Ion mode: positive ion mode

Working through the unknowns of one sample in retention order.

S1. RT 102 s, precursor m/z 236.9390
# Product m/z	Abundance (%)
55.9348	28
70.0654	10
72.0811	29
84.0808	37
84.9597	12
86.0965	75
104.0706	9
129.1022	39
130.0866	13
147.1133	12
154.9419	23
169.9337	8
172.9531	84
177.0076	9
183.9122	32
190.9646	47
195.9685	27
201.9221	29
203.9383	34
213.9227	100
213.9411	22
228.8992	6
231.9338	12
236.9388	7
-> Likely inorganic or metal-containing ion.

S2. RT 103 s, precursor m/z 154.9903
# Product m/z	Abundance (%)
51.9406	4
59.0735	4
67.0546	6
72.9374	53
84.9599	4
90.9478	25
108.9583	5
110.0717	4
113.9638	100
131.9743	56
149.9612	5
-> Likely inorganic or metal-containing ion.

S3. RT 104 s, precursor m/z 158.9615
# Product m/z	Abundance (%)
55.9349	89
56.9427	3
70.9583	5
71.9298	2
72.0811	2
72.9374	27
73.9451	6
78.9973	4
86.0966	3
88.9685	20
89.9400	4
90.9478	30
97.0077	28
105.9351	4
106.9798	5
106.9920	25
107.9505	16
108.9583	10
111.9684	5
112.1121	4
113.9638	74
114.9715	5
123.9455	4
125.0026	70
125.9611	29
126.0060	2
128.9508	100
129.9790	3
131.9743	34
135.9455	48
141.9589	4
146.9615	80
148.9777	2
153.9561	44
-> Likely inorganic or metal-containing ion.

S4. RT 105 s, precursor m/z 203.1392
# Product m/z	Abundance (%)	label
60.0449	9	C2H6NO+ loss of C7H13NO2
69.0704	4
72.0811	3
75.0556	22	C2H7N2O+ loss of C7H12O2
84.0810	5	C5H10N+ loss of C4H9NO3
84.9599	3
86.0966	100	C5H12N+ loss of C4H7NO3
87.1001	2
112.1122	42	C7H14N+ loss of C2H5NO3
129.1387	53	C7H17N2+ loss of C2H2O3
143.1181	89	C7H15N2O+ loss of C2H4O2
146.1177	46	C7H16NO2+ loss of C2H3NO
203.1390	3	C9H19N2O3+ precursor
-> Likely formula C9H18N2O3 ([M+H]+, ion C9H19N2O3+). Likely class: Carboxylic acids and derivatives.
Possible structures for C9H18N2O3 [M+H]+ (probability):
methyl (2S,3S)-2-[(2-aminoacetyl)amino]-3-methylpentanoate, CCC(C)C(NC(=O)CN)C(=O)OC, p=11%
none of these, p=89%

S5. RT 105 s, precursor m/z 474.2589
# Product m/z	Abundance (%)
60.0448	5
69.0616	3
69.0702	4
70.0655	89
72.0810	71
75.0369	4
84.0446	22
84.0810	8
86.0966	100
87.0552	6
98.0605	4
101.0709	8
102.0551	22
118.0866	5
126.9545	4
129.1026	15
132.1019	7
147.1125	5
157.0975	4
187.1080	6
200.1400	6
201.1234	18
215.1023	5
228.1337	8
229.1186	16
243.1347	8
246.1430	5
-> Ranked ion formulas (unconfirmed): C25H36N3O6+ (score 0.08, explains 97%). Fragments with one fitting formula: 132.1019 C6H14NO2+, 129.1026 C6H13N2O+, 118.0866 C5H12NO2+, 102.0551 C4H8NO2+, 101.0709 C4H9N2O+, 87.0552 C3H7N2O+, 86.0966 C5H12N+, 84.0810 C5H10N+, 84.0446 C4H6NO+, 72.0810 C4H10N+, 70.0655 C4H8N+. Commonly read as 86.0966 (leucine or isoleucine immonium), 84.0446 (glutamate or glutamine fragment), 70.0655 (proline immonium), though other structures fit.

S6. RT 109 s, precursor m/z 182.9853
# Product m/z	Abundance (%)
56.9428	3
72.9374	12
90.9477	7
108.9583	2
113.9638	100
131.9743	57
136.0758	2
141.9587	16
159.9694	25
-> Likely inorganic or metal-containing ion.

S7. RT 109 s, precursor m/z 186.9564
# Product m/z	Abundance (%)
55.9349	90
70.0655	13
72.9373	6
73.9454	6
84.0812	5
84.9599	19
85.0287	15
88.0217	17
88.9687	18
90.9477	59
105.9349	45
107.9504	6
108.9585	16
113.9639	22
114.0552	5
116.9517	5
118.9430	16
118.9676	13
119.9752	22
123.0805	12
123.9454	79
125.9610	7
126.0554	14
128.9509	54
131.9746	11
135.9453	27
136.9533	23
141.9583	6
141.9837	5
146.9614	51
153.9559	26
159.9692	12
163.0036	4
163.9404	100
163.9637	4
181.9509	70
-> Likely inorganic or metal-containing ion.

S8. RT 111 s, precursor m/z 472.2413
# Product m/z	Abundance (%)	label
70.0292	2
70.0655	100	C4H8N+
71.0689	3
72.0811	16	C4H10N+
74.0605	3
84.0446	8	C4H6NO+
84.0809	16	C5H10N+
86.0966	27	C5H12N+
87.0555	19	C3H7N2O+
102.0547	2
110.0718	5	C5H8N3+
114.0916	15	C6H12NO+
115.0866	3
116.0705	3
129.1024	16	C6H13N2O+
136.0756	3
142.0866	10	C7H12NO2+
143.0818	2
143.1184	2
147.1131	3
155.0813	6	C7H11N2O2+
167.0819	8	C8H11N2O2+
169.0973	2
173.0924	3
187.1080	12	C8H15N2O3+
199.1081	7	C9H15N2O3+
212.1033	7	C9H14N3O3+
215.1397	3
217.1185	48	C9H17N2O4+
244.1664	3
268.1289	3
297.1086	6	C13H17N2O6+ loss of C7H17N3O2
331.1589	3
455.2144	2
-> Likely formula C20H33N5O8 ([M+H]+, ion C20H34N5O8+).
Possible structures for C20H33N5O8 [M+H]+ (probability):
CC(=O)NC(C(=O)NC(CC(N)=O)C(=O)N1CCCC1C(=O)NC(C(=O)O)C(C)O)C(C)C (in silico), p=13%
none of these, p=87%

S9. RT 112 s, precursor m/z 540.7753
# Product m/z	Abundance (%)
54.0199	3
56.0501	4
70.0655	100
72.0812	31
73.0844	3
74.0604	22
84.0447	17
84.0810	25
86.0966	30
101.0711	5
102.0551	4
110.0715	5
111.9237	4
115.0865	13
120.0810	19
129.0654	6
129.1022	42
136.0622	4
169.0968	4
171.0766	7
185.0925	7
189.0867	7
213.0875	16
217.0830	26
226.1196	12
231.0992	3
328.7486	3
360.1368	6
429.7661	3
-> Fragments with one fitting formula: 171.0766 C7H11N2O3+, 129.1022 C6H13N2O+, 129.0654 C5H9N2O2+, 120.0810 C8H10N+, 115.0865 C5H11N2O+, 101.0711 C4H9N2O+, 86.0966 C5H12N+, 84.0810 C5H10N+, 84.0447 C4H6NO+, 74.0604 C3H8NO+, 72.0812 C4H10N+, 70.0655 C4H8N+. Commonly read as 120.0810 (phenylalanine immonium), 86.0966 (leucine or isoleucine immonium), 84.0810 (lysine or pipecolate immonium), though other structures fit.

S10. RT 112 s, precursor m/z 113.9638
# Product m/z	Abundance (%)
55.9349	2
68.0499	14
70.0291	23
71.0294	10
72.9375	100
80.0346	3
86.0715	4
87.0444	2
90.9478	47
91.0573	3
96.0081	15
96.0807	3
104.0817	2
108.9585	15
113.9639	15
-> Probably not a sample metabolite as such: iron adduct ion, FeC2H4NO+.

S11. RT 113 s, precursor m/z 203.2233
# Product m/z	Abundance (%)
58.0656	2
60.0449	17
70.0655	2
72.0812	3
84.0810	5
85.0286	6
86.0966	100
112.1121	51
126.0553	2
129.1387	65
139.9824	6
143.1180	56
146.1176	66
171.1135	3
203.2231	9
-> C10H26N4, seen as [M+H]+; assigned to Spermine, NCCCNCCCCNCCCN. Much of the strong signal is not assigned to this ion.

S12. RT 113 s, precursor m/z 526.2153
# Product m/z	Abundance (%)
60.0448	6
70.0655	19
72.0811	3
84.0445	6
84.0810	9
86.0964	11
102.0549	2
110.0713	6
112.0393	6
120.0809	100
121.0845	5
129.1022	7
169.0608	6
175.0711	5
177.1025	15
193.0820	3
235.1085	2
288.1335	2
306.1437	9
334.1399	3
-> Fragments with one fitting formula: 169.0608 C7H9N2O3+, 129.1022 C6H13N2O+, 120.0809 C8H10N+, 112.0393 C5H6NO2+, 110.0713 C5H8N3+, 86.0964 C5H12N+, 84.0810 C5H10N+, 84.0445 C4H6NO+, 70.0655 C4H8N+, 60.0448 C2H6NO+. Commonly read as 120.0809 (phenylalanine immonium), 70.0655 (proline immonium), though other structures fit.

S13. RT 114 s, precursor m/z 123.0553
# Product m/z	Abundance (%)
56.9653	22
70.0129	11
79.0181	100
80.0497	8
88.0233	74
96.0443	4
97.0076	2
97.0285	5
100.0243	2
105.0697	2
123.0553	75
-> Likely formula C6H6N2O ([M+H]+, ion C6H7N2O+).

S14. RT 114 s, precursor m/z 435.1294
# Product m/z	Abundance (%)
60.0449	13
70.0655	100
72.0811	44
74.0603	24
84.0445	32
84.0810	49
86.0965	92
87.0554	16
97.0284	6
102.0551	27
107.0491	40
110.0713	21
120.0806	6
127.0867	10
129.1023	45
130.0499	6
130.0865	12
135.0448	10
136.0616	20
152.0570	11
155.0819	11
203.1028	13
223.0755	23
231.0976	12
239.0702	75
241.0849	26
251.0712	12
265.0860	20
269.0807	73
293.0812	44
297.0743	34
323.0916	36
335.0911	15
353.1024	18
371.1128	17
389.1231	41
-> Ranked ion formulas (unconfirmed): C22H19N4O6+ (score 0.28, explains 96%). Precursor loses CH2O2 to 389.1231, CH2O2 + H2O to 371.1128. Fragments with one fitting formula: 155.0819 C7H11N2O2+, 130.0865 C6H12NO2+, 130.0499 C5H8NO3+, 129.1023 C6H13N2O+, 127.0867 C6H11N2O+, 120.0806 C8H10N+, 110.0713 C5H8N3+, 107.0491 C7H7O+, 102.0551 C4H8NO2+, 97.0284 C5H5O2+, 87.0554 C3H7N2O+, 86.0965 C5H12N+, 84.0810 C5H10N+, 84.0445 C4H6NO+, 74.0603 C3H8NO+, 72.0811 C4H10N+, 70.0655 C4H8N+, 60.0449 C2H6NO+. Commonly read as 110.0713 (histidine immonium), 86.0965 (leucine or isoleucine immonium), 84.0810 (lysine or pipecolate immonium), though other structures fit.

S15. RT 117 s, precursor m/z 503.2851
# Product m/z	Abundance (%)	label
60.0449	4
70.0655	27	C4H8N+
72.0811	25	C4H10N+
74.0603	7	C3H8NO+
81.0337	3
84.0447	5	C4H6NO+
84.0809	15	C5H10N+
86.0966	100	C5H12N+
87.0554	6	C3H7N2O+
110.0714	6	C5H8N3+
129.0658	4	C5H9N2O2+
129.1022	12	C6H13N2O+
136.0619	12	C5H6N5+
143.0818	9	C6H11N2O2+
152.0569	4	C5H6N5O+
153.0661	4	C7H9N2O2+
171.0765	10	C7H11N2O3+
175.1077	4	C7H15N2O3+
185.1647	12	C10H21N2O+
187.1442	4
188.1030	16	C7H14N3O3+
198.0875	31	C8H12N3O3+
199.0717	4
213.1601	11	C11H21N2O2+
215.1401	4
216.0984	41	C8H14N3O4+
226.1190	4	C10H16N3O3+
252.1342	4	C12H18N3O3+
283.1764	9
285.1556	3
293.1592	4
301.1881	9	C13H25N4O4+
311.1709	18
312.1548	4
329.1824	22	C14H25N4O5+ loss of C7H14N2O3
428.2498	5	C19H34N5O6+ loss of C2H5NO2
-> Likely formula C21H38N6O8 ([M+H]+, ion C21H39N6O8+). Likely class: Carboxylic acids and derivatives. A better scan would help confirm this.
Possible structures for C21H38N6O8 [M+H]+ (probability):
CC(NC(=O)C(N)CCC(N)=O)C(=O)NC(C(=O)NC(CO)C(=O)NC(C(=O)O)C(C)C)C(C)C (in silico), p=16%
none of these, p=84%

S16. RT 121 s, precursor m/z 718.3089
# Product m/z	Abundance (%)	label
70.0655	31	C4H8N+
84.0810	27	C5H10N+
86.0965	3
114.0550	5	C5H8NO2+
129.1023	100	C6H13N2O+
130.1064	2
184.1082	2
185.0924	5	C8H13N2O3+
209.0928	10	C10H13N2O3+
213.0872	8	C9H13N2O4+
226.1189	33	C10H16N3O3+
244.1295	14	C10H18N3O4+
362.1397	6
718.3102	5	C29H48N7O12S+ precursor
-> Best ion formula, uncertain: C29H48N7O12S+.
